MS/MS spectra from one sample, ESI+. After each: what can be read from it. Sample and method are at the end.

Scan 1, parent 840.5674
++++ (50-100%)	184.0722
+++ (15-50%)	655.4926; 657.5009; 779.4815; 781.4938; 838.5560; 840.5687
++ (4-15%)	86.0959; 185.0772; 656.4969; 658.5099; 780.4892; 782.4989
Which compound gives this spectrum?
Tentative composition C44H84NNaO10P+. Another ion of the same compound would help confirm this. tR 8.2 min.
Peak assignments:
  86.0959: C5H12N+
  781.4938: C41H75NaO10P+
  840.5687: C44H84NNaO10P+ (precursor)

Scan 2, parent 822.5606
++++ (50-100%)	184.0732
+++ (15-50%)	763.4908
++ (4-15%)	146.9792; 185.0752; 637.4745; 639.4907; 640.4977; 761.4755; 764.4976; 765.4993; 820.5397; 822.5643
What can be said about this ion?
Tentatively the lipid PC 38:6;O (C46H80NO9P, [M+H]+). tR 8.7 min.
Peak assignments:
  637.4745: C34H70O8P+
  763.4908: C43H72O9P+
  765.4993: C43H74O9P+
  822.5643: C46H81NO9P+ (precursor)

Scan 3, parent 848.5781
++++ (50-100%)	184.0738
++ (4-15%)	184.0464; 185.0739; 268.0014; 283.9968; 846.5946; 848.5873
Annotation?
Tentative composition C48H83NO9P+. Likely class: Glycerophospholipids. tR 8.9 min.
Peak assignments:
  268.0014: C10H7NO6P+
  283.9968: C10H7NO7P+
  848.5873: C48H83NO9P+ (precursor)

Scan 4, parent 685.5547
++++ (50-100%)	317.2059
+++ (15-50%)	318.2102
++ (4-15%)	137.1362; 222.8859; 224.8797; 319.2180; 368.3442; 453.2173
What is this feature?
Ion C45H74NaO3+, likely [M+Na]+ of C45H74O3; structure open. Likely class: Steroids and steroid derivatives. tR 11.7 min.
Peak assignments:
  317.2059: C18H30NaO3+

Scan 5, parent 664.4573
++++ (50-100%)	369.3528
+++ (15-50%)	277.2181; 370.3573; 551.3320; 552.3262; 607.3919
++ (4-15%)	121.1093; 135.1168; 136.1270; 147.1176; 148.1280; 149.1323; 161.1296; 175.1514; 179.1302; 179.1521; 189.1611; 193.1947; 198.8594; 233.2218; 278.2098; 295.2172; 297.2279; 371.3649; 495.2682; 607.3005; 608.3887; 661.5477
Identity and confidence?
Tentative composition C34H66NO11+. This spectrum alone may not be enough to confirm it. tR 11.9 min.

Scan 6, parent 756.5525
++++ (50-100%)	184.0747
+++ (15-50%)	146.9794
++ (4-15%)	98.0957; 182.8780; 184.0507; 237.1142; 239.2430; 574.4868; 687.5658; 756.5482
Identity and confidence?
Ion C42H79NO8P+, likely [M+H]+ of C42H78NO8P; structure open. Likely class: Glycerophospholipids. tR 12.1 min.
Peak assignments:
  98.0957: C6H12N+
  756.5482: C42H79NO8P+ (precursor)

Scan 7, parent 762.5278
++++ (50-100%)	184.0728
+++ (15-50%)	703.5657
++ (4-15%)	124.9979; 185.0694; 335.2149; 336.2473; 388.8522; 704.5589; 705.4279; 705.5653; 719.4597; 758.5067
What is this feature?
Ion C40H77NO10P+, likely [M+H]+ of C40H76NO10P; structure open. Likely class: Glycerophospholipids. tR 12.2 min.

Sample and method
Source: Mus musculus
Acquired on: maXis
Method: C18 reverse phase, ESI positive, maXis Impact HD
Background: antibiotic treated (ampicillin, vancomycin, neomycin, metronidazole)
Health: healthy
Extract: methanol-water (7:3)
Treatment: gavage of Taurocholic acid
Material: blood
Study: Antibiotic Mice All Tissue
Accession: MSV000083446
